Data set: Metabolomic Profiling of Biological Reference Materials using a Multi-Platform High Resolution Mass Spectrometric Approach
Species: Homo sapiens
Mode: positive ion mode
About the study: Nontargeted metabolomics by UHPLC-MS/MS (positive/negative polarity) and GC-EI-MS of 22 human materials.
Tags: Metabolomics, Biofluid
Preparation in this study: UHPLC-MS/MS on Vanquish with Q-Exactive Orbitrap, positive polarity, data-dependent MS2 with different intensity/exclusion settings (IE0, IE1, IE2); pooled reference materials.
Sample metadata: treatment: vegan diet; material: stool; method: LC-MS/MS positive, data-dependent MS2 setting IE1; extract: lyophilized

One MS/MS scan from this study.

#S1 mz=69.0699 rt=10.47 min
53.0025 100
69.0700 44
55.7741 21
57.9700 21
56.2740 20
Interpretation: Best ion formula, uncertain: C5H9+. A better scan would help confirm this.
